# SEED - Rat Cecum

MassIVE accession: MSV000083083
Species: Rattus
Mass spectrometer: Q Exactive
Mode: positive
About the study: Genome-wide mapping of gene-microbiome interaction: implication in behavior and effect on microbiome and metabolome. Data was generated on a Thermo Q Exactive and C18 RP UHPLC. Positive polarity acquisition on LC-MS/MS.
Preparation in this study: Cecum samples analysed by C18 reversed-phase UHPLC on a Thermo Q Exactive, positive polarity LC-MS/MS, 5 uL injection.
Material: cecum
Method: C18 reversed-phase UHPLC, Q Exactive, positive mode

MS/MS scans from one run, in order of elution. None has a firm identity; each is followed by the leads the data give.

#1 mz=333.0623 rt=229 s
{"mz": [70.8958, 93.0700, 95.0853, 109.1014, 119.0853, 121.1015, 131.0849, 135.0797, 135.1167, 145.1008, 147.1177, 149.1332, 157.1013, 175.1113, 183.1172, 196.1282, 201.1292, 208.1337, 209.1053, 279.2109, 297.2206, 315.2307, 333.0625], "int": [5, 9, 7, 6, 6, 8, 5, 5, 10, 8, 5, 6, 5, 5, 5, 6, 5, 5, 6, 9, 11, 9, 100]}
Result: Ion formula C12H14N4NaO4S+; adduct and structure open. Another ion of the same compound would help confirm this.

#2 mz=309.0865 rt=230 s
{"mz": [81.0699, 153.8629, 206.0834, 207.0908, 235.0860, 263.0812, 264.0847, 277.1412, 281.0914, 281.1144, 282.0942, 309.0863], "int": [1, 2, 8, 2, 2, 100, 11, 2, 45, 2, 3, 81], "ann": ["", "", "", "", "", "C16H11N2O2+ (CH2O2 lost)", "", "", "C16H13N2O3+ (CO lost)", "", "", "C17H13N2O4+ (precursor)"]}
Result: Likely Flazin, O=C(O)c1cc2c([nH]c3ccccc32)c(-c2ccc(CO)o2)n1 (C17H12N2O4, [M+H]+).
Chance of each structure for C17H12N2O4 [M+H]+: Flazin, O=C(O)c1cc2c([nH]c3ccccc32)c(-c2ccc(CO)o2)n1, p=0.75 | other, p=0.25

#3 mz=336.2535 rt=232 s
{"mz": [55.0547, 83.0856, 87.0597, 91.9089, 110.0909, 124.0755, 125.0837, 126.0913, 162.9912, 269.7587, 274.2168, 292.2266, 312.2597, 316.1442, 325.1496, 336.2533], "int": [4, 10, 3, 2, 2, 8, 3, 17, 2, 2, 5, 5, 2, 4, 22, 100], "ann": ["C4H7+", "C6H11+", "", "", "", "C7H10NO+", "", "C7H12NO+", "", "", "C18H28NO+ (C2H6O2 lost)", "C18H30NO2+ (C2H4O lost)", "", "", "", "C20H34NO3+ (precursor)"]}
Result: Ion C20H34NO3+, likely [M+H]+ of C20H33NO3; structure open.

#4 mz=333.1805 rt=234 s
{"mz": [53.0370, 63.9277, 95.0856, 119.8377, 120.0799, 145.1009, 147.1170, 159.1170, 162.0918, 243.1481, 245.1286, 257.1645, 258.1672, 260.1495, 279.2115, 286.1327, 297.2190, 301.1540, 302.1596, 315.2318, 333.1794], "int": [2, 2, 3, 3, 3, 4, 4, 4, 5, 5, 4, 100, 6, 4, 4, 5, 5, 28, 14, 3, 43], "ann": ["", "", "", "", "", "", "", "C12H15+ (C6H10N2O4 lost)", "C10H12NO+ (C8H13NO3 lost)", "C15H19N2O+ (C3H6O3 lost)", "", "C16H21N2O+ (C2H4O3 lost)", "", "", "", "", "", "C17H21N2O3+ (CH4O lost)", "", "", "C18H25N2O4+ (precursor)"]}
Result: Ion C18H25N2O4+, likely [M+H]+ of C18H24N2O4; structure open.

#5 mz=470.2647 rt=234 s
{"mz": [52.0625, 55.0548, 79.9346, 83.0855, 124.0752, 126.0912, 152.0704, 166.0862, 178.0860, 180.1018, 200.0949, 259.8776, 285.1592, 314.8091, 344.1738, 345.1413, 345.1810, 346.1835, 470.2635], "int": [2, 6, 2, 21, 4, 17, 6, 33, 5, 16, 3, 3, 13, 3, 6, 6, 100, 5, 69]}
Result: By mass alone: 152.0704 C8H10NO2+, 126.0912 C7H12NO+, 83.0855 C6H11+, 55.0548 C4H7+. Ranked ion formulas (unconfirmed): C26H36N3O5+, score 0.49.

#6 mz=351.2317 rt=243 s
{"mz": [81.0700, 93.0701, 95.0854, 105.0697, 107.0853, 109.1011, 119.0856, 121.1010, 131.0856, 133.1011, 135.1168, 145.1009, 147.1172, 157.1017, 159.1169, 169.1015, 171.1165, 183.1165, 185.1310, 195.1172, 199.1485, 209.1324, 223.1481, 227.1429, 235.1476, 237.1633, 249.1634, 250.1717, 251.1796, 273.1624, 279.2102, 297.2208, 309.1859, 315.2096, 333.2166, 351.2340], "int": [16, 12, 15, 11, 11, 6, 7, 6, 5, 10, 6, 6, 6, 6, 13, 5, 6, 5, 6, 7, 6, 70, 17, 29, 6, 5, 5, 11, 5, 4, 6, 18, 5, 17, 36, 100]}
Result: Losses from the precursor: 2 H2O to 315.2096. By mass alone: 171.1165 C13H15+, 169.1015 C13H13+, 159.1169 C12H15+, 157.1017 C12H13+, 147.1172 C11H15+, 145.1009 C11H13+, 135.1168 C10H15+, 133.1011 C10H13+, 131.0856 C10H11+, 121.1010 C9H13+, 119.0856 C9H11+, 109.1011 C8H13+, 107.0853 C8H11+, 105.0697 C8H9+, 95.0854 C7H11+, 93.0701 C7H9+, 81.0700 C6H9+.

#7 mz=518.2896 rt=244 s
{"mz": [57.9814, 84.0593, 85.9248, 281.0500, 454.2926, 518.2897], "int": [3, 3, 4, 4, 18, 100], "ann": ["", "", "", "", "C26H41NNaO4+ (CH4OS lost)", "C27H45NNaO5S+ (precursor)"]}
Result: Ion formula probably C27H45NNaO5S+. This scan alone may not settle the call.

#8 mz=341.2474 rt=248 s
{"mz": [67.0543, 81.0699, 93.0701, 95.0856, 105.0700, 107.0850, 109.0995, 121.1008, 133.1004, 135.1172, 142.8852, 145.1012, 147.1170, 159.1171, 161.1322, 185.1321, 199.1480, 207.1399, 281.2264, 305.2267, 323.1329, 323.2361, 341.2470], "int": [5, 7, 9, 9, 8, 6, 5, 7, 6, 6, 5, 18, 26, 24, 10, 7, 6, 5, 7, 5, 6, 10, 100], "ann": ["C5H7+", "C6H9+", "C7H9+", "C7H11+", "C8H9+", "C8H11+", "", "C9H13+", "C10H13+", "C10H15+", "", "C11H13+ (C12H20O2 lost)", "C11H15+ (C12H18O2 lost)", "C12H15+ (C11H18O2 lost)", "C12H17+ (C11H16O2 lost)", "C14H17+ (C9H16O2 lost)", "C15H19+ (C8H14O2 lost)", "", "C21H29+ (C2H4O2 lost)", "C23H29+ (2 H2O lost)", "", "C23H31O+ (H2O lost)", "C23H33O2+ (precursor)"]}
Result: Ion C23H33O2+, likely [M+H]+ of C23H32O2; structure open. This scan alone may not settle the call.
Chance of each structure for C23H32O2 [M+H]+: Medrogestone, CC(=O)C1(C)CCC2C3C=C(C)C4=CC(=O)CCC4(C)C3CCC21C, p=0.42 | CCC12CCC3C4CCC(=O)C=C4CC(C)C3C1CCC21C=CCO1, p=0.10 | CC=C1CCC2C(=C1C)CC1C2CC=C2CC(OC(C)=O)CCC21C, p=0.08 | other, p=0.40
